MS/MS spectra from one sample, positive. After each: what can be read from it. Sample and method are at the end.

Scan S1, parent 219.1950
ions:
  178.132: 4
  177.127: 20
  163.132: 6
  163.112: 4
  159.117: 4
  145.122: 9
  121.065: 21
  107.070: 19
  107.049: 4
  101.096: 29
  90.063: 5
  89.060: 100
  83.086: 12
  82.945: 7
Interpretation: [M+H]+ of C12H26O3; a weak lead is 1-[2-(2-butoxyethoxy)ethoxy]butane, CCCCOCCOCCOCCCC or something close to it. Likely class: Organooxygen compounds. tR 9.9 min.
Fragment ions: 163.132 C8H19O3+ (C4H8 lost) | 145.122 C8H17O2+ (C4H10O lost) | 107.070 C4H11O3+ (C8H16 lost) | 101.096 C6H13O+ (C6H14O2 lost) | 83.086 C6H11+ (C6H16O3 lost)

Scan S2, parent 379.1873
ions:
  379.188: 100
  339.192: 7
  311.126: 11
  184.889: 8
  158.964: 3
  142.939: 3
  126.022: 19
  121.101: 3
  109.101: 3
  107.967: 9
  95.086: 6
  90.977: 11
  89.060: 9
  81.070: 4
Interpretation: Precursor loses C5H8 to 311.126. Small ions: 121.101 C9H13+, 109.101 C8H13+, 95.086 C7H11+, 89.060 C4H9O2+, 81.070 C6H9+. Possible markers: 89.060 (polyethylene glycol unit). No formula scored well. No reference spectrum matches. tR 10.2 min.

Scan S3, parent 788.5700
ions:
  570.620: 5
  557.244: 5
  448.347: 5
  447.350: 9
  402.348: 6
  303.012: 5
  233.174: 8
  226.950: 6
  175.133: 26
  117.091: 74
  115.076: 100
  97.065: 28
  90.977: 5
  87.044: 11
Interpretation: Best ion formula, uncertain: C39H82NO14+. tR 10.2 min.
Fragment ions: 233.174 C12H25O4+ | 175.133 C9H19O3+ | 117.091 C6H13O2+ | 115.076 C6H11O2+ | 97.065 C6H9O+ | 87.044 C4H7O2+
Possible structures for C39H78O14 [M+NH4]+ (probability): CC(O)COC(C)COC(C)COC(C)COC(C)COC(C)COC(C)COC(C)COC(C)COC(C)COC(C)COC(C)COCC1CO1 (in silico) (16%) | something else (84%)

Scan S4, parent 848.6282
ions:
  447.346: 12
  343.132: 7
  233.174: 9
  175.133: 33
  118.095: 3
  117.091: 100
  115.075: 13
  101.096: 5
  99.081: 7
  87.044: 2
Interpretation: Likely CC(O)COC(C)COC(C)COC(C)COC(C)COC(C)COC(C)COC(C)COC(C)COC(C)COC(C)COC(C)COC(C)COC(C)CO (C42H86O15, [M+NH4]+). Likely class: Organooxygen compounds. tR 10.2 min.
Fragment ions: 447.346 C28H47O4+ | 233.174 C12H25O4+ | 175.133 C9H19O3+ | 117.091 C6H13O2+ | 115.075 C6H11O2+ | 101.096 C6H13O+ | 99.081 C6H11O+
Possible structures for C42H86O15 [M+NH4]+ (probability): CC(O)COC(C)COC(C)COC(C)COC(C)COC(C)COC(C)COC(C)COC(C)COC(C)COC(C)COC(C)COC(C)COC(C)CO (78%) | something else (22%)

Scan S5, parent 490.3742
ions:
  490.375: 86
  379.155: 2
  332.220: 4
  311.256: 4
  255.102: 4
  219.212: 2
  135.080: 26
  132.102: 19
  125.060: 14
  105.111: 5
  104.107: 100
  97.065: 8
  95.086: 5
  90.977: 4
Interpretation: Likely LDGCC 16:0, CCCCCCCCCCCCCCCC(=O)OCC(O)COC(OCC[N+](C)(C)C)C(=O)[O-] or a close isomer (C26H51NO7, [M+H]+). tR 10.2 min.
Fragment ions: 490.375 C26H52NO7+ precursor | 135.080 C9H11O+ | 132.102 C6H14NO2+ | 125.060 C7H9O2+ | 104.107 C5H14NO+ | 97.065 C6H9O+ | 95.086 C7H11+
Possible structures for C26H51NO7 [M+H]+ (probability): LDGCC 16:0, CCCCCCCCCCCCCCCC(=O)OCC(O)COC(OCC[N+](C)(C)C)C(=O)[O-] (36%) | something else (64%)

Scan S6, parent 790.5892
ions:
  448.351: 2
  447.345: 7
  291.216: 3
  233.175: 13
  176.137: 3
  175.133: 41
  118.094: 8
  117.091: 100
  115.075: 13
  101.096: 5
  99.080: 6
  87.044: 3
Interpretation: Likely CC(O)COC(C)COC(C)COC(C)COC(C)COC(C)COC(C)COC(C)COC(C)COC(C)COC(C)COC(C)COC(C)CO (C39H80O14, [M+NH4]+). Likely class: Organooxygen compounds. tR 10.0 min.
Fragment ions: 233.175 C12H25O4+ | 175.133 C9H19O3+ | 117.091 C6H13O2+ | 115.075 C6H11O2+ | 101.096 C6H13O+ | 99.080 C6H11O+
Possible structures for C39H80O14 [M+NH4]+ (probability): CC(O)COC(C)COC(C)COC(C)COC(C)COC(C)COC(C)COC(C)COC(C)COC(C)COC(C)COC(C)COC(C)CO (76%) | something else (24%)

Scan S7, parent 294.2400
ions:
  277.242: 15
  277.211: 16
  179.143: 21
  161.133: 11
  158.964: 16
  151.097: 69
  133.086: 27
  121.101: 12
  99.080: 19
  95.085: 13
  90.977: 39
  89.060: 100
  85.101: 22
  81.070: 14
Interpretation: Best ion formula, uncertain: C18H32NO2+. tR 10.0 min.
Fragment ions: 179.143 C12H19O+ (C6H13NO lost) | 161.133 C12H17+ (C6H15NO2 lost) | 121.101 C9H13+ (C9H19NO2 lost) | 99.080 C6H11O+ (C12H21NO lost) | 95.085 C7H11+ (C11H21NO2 lost) | 85.101 C6H13+ | 81.070 C6H9+

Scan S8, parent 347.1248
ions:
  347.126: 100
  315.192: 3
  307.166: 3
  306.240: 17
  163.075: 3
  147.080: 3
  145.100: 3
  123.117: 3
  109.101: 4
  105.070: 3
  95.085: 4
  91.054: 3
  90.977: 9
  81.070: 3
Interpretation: Ion C20H20NaO4+, likely [M+Na]+ of C20H20O4; structure open. This ion alone may not settle the call. tR 10.2 min.
Fragment ions: 347.126 C20H20NaO4+ precursor | 163.075 C10H11O2+ (C10H9NaO2 lost) | 147.080 C10H11O+ | 145.100 C11H13+ | 123.117 C9H15+ | 109.101 C8H13+ | 105.070 C8H9+ | 95.085 C7H11+ | 91.054 C7H7+ | 81.070 C6H9+

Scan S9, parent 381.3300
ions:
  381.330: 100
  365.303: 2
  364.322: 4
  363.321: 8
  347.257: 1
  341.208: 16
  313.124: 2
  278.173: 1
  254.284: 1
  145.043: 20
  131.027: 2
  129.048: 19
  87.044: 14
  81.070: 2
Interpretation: Precursor loses H2O to 363.321. Small ions: 87.044 C4H7O2+, 81.070 C6H9+. No formula scored well. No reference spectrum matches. tR 10.1 min.

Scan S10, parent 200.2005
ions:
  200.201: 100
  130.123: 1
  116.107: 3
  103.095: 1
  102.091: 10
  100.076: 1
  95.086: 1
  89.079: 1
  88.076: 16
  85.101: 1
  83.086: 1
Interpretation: Likely Dodecanamide, CCCCCCCCCCCC(N)=O or a close isomer (C12H25NO, [M+H]+). Likely class: Fatty Acyls. tR 10.1 min.
Fragment ions: 200.201 C12H26NO+ precursor | 130.123 C7H16NO+ (C5H10 lost) | 116.107 C6H14NO+ (C6H12 lost) | 102.091 C5H12NO+ (C7H14 lost) | 100.076 C5H10NO+ (C7H16 lost) | 88.076 C4H10NO+ (C8H16 lost) | 83.086 C6H11+ (C6H15NO lost)
Possible structures for C12H25NO [M+H]+ (probability): Dodecanamide, CCCCCCCCCCCC(N)=O (82%) | something else (18%)

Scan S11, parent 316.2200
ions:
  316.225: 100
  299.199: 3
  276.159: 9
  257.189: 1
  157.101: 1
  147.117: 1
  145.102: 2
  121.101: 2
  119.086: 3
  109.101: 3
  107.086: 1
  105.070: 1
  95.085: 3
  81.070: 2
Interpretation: Small ions: 109.101 C8H13+, 107.086 C8H11+, 105.070 C8H9+, 95.085 C7H11+, 81.070 C6H9+. No formula scored well. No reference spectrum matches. tR 10.1 min.

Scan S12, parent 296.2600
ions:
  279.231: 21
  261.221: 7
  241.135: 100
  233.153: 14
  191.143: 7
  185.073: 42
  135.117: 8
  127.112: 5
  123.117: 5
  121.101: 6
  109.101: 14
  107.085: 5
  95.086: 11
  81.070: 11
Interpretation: Best ion formula, uncertain: C18H34NO2+. Much of the strong signal is not assigned to this ion. tR 10.2 min.

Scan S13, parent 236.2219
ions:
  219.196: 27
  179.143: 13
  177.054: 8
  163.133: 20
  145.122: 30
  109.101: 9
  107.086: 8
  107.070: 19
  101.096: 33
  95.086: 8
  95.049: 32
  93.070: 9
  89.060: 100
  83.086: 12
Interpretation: Likely 1-[2-(2-butoxyethoxy)ethoxy]butane, CCCCOCCOCCOCCCC (C12H26O3, [M+NH4]+). Likely class: Organooxygen compounds. tR 9.9 min.
Fragment ions: 219.196 C12H27O3+ (NH3 lost) | 163.133 C8H19O3+ (piece *OCCOCCOCCCC) | 109.101 C8H13+ (C4H17NO3 lost) | 107.086 C8H11+ (C4H19NO3 lost) | 107.070 C4H11O3+ (C8H19N lost) | 101.096 C6H13O+ (piece *CCOCCCC) | 95.086 C7H11+ (C5H19NO3 lost) | 93.070 C7H9+ (C5H21NO3 lost) | 83.086 C6H11+ (C6H19NO3 lost)
Possible structures for C12H26O3 [M+NH4]+ (probability): 1-[2-(2-butoxyethoxy)ethoxy]butane, CCCCOCCOCCOCCCC (70%) | something else (30%)

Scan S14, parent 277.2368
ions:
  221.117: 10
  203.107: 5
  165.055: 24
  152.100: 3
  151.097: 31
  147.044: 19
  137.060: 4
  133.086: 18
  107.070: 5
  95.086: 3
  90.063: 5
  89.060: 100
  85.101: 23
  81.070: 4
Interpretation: [M+H]+ of C15H32O4; best candidate, uncertain: 2-[2-(2-nonoxyethoxy)ethoxy]ethanol, CCCCCCCCCOCCOCCOCCO. Likely class: Organooxygen compounds. tR 10.0 min.
Fragment ions: 151.097 C6H15O4+ (C9H18 lost) | 107.070 C4H11O3+ (C11H22O lost) | 85.101 C6H13+ (C9H20O4 lost)
Possible structures for C15H32O4 [M+H]+ (probability): 2-[2-(2-nonoxyethoxy)ethoxy]ethanol, CCCCCCCCCOCCOCCOCCO (61%) | something else (39%)

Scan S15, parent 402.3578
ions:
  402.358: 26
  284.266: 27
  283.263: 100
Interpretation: Likely 2-hexadecanoyloxyethyl-bis(2-hydroxyethyl)-methylazanium, CCCCCCCCCCCCCCCC(=O)OCC[N+](C)(CCO)CCO or a close isomer (C23H48NO4, [M]+). tR 10.2 min.
Fragment ions: 402.358 C23H48NO4+ precursor | 283.263 C18H35O2+ (C5H13NO2 lost)
Possible structures (probability): 2-hexadecanoyloxyethyl-bis(2-hydroxyethyl)-methylazanium, CCCCCCCCCCCCCCCC(=O)OCC[N+](C)(CCO)CCO as [M]+ (70%) | 2-[2-[2-(methylamino)ethoxy]ethoxy]ethyl hexadecanoate, CCCCCCCCCCCCCCCC(=O)OCCOCCOCCNC as [M+H]+ (5%) | something else (25%)

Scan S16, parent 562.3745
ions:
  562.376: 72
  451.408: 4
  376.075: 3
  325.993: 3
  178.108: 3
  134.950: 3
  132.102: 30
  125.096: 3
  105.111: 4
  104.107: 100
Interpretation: [M+H]+ of C32H51NO7; a weak lead is LDGCC 22:6, CCC=CCC=CCC=CCC=CCC=CCC=CCCC(=O)OCC(O)COC(OCC[N+](C)(C)C)C(=O)[O-] or something close to it. tR 9.9 min.
Fragment ions: 562.376 C32H52NO7+ precursor | 132.102 C6H14NO2+ | 104.107 C5H14NO+
Possible structures for C32H51NO7 [M+H]+ (probability): LDGCC 22:6, CCC=CCC=CCC=CCC=CCC=CCC=CCCC(=O)OCC(O)COC(OCC[N+](C)(C)C)C(=O)[O-] (65%) | CCC=CCC=CCC=CCC=CCC=CCC=CCCC(=O)OC(CO)COC(OCC[N+](C)(C)C)C(=O)[O-] (in silico) (3%) | something else (32%)

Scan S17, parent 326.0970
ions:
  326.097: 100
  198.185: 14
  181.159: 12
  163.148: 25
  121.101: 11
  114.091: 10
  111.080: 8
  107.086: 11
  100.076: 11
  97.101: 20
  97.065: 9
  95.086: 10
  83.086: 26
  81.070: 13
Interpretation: Small ions: 121.101 C9H13+, 107.086 C8H11+, 97.101 C7H13+, 95.086 C7H11+, 83.086 C6H11+, 81.070 C6H9+. No formula scored well. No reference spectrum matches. tR 10.2 min.

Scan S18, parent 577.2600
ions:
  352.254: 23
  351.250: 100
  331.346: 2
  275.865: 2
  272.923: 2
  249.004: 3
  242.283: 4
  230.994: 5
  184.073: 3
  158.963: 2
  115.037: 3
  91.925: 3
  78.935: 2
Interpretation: A weak lead: SQMG 16:1, C25H46O11S, [M+Na]+. tR 10.1 min.
Fragment ions: 351.250 C19H36NaO4+

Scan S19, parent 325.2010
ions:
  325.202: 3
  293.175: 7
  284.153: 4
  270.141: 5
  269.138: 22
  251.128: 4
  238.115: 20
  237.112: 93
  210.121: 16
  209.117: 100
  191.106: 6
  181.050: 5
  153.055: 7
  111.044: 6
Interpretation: Ion C18H29O5+, likely [M+H]+ of C18H28O5; structure open. tR 10.1 min.
Fragment ions: 325.202 C18H29O5+ precursor | 293.175 C17H25O4+ (CH4O lost) | 269.138 C14H21O5+ (C4H8 lost) | 237.112 C13H17O4+ (C5H12O lost) | 209.117 C12H17O3+ (C6H12O2 lost) | 191.106 C12H15O2+ (C6H14O3 lost) | 181.050 C9H9O4+ (C9H20O lost) | 153.055 C8H9O3+ (C10H20O2 lost) | 111.044 C6H7O2+

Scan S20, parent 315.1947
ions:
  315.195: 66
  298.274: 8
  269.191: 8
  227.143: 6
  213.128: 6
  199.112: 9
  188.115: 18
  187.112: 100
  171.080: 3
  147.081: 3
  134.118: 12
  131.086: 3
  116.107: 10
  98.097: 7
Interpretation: Likely CC(C)c1ccc2c(c1)C(=O)CC1C(C)(C(=O)O)CCCC21C or a close isomer (C20H26O3, [M+H]+). Likely class: Prenol lipids. tR 10.1 min.
Fragment ions: 315.195 C20H27O3+ precursor | 269.191 C19H25O+ (CH2O2 lost) | 227.143 C16H19O+ (C4H8O2 lost) | 213.128 C15H17O+ (C5H10O2 lost) | 199.112 C14H15O+ (C6H12O2 lost) | 187.112 C13H15O+ (C7H12O2 lost)

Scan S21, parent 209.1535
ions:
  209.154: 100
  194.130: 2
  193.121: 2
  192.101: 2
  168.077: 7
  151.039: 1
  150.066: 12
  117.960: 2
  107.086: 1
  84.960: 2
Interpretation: Composition C13H21O2+; not identified further. This scan alone may not settle the call. tR 9.9 min.

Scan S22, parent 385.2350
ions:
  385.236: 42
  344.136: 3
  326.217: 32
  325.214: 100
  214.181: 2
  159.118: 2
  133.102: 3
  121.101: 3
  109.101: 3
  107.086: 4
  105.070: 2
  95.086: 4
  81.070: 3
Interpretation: Best ion formula, uncertain: C22H34NaO4+. tR 10.0 min.
Fragment ions: 385.236 C22H34NaO4+ precursor | 325.214 C20H30NaO2+ (C2H4O2 lost) | 95.086 C7H11+

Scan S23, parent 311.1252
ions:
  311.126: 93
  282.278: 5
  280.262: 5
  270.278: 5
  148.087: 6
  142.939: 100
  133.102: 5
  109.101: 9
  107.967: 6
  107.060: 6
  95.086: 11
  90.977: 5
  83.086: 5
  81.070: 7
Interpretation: Best ion formula, uncertain: C14H19N2O6+. The call may need more than this one scan. tR 10.1 min.

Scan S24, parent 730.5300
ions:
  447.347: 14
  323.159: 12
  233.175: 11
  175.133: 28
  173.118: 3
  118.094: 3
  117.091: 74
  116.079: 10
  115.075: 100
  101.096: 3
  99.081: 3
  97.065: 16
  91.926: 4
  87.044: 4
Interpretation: Ion C36H76NO13+, likely [M+NH4]+ of C36H72O13; structure open. tR 9.9 min.
Fragment ions: 233.175 C12H25O4+ | 175.133 C9H19O3+ | 117.091 C6H13O2+ | 115.075 C6H11O2+ | 97.065 C6H9O+
Possible structures for C36H72O13 [M+NH4]+ (probability): CC(O)COC(C)COC(C)COC(C)COC(C)COC(C)COC(C)COC(C)COC(C)COC(C)COC(C)COCC1CO1 (in silico) (11%) | something else (89%)

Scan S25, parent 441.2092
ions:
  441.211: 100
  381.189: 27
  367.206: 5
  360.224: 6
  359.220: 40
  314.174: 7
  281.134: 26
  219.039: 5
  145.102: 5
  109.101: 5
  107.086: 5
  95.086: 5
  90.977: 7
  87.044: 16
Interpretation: Ion C20H34NaO9+, likely [M+Na]+ of C20H34O9; structure open. This scan alone may not settle the call. tR 9.9 min.
Fragment ions: 441.211 C20H34NaO9+ precursor | 381.189 C18H30NaO7+ (C2H4O2 lost) | 314.174 C16H26O6+• | 281.134 C13H22NaO5+ (C7H12O4 lost) | 145.102 C11H13+ | 109.101 C8H13+ | 107.086 C8H11+ | 95.086 C7H11+ | 87.044 C4H7O2+

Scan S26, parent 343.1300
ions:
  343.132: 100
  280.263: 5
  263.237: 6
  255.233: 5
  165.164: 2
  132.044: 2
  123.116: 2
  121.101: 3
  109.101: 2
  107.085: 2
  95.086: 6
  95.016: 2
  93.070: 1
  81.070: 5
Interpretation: Small ions: 165.164 C12H21+, 123.116 C9H15+, 121.101 C9H13+, 109.101 C8H13+, 107.085 C8H11+, 95.086 C7H11+, 93.070 C7H9+, 81.070 C6H9+. No formula scored well. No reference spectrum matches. tR 10.1 min.

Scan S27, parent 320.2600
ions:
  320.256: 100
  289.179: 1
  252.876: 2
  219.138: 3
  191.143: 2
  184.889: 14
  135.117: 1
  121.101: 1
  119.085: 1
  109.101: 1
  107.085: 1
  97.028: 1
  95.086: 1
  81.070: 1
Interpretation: Small ions: 109.101 C8H13+, 107.085 C8H11+, 95.086 C7H11+, 81.070 C6H9+. No formula scored well. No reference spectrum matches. tR 10.2 min.

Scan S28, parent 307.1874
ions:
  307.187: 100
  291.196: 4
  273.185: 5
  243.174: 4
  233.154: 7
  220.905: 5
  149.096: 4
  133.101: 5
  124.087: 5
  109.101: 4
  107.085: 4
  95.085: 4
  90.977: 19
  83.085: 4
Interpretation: Best ion formula, uncertain: C16H28NaO4+. tR 9.9 min.
Fragment ions: 307.187 C16H28NaO4+ precursor | 233.154 C15H21O2+ (CH7NaO2 lost) | 149.096 C10H13O+ (C6H15NaO3 lost) | 133.101 C10H13+ (C6H15NaO4 lost) | 109.101 C8H13+ (C8H15NaO4 lost) | 107.085 C8H11+ | 95.085 C7H11+ | 83.085 C6H11+

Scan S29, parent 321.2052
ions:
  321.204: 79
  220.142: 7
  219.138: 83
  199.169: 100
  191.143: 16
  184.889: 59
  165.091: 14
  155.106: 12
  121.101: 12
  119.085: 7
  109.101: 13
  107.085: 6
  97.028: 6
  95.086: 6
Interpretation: Ion C19H29O4+, likely [M+H]+ of C19H28O4; structure open. tR 10.1 min.
Fragment ions: 321.204 C19H29O4+ precursor | 219.138 C14H19O2+ (C5H10O2 lost) | 199.169 C12H23O2+ (C7H6O2 lost) | 191.143 C13H19O+ (C6H10O3 lost) | 165.091 C10H13O2+ (C9H16O2 lost) | 155.106 C9H15O2+ (C10H14O2 lost) | 121.101 C9H13+ | 119.085 C9H11+ | 109.101 C8H13+ | 107.085 C8H11+ | 97.028 C5H5O2+ | 95.086 C7H11+

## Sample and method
Source given for the study: environmental samples
Instrument: Q Exactive
Preparation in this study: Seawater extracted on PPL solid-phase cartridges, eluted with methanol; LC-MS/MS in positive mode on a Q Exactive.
Material: seawater dissolved organic matter
Extract: PPL solid-phase extraction
Method: positive mode
Title: Marine DOM Hawaii K-Bay Survey
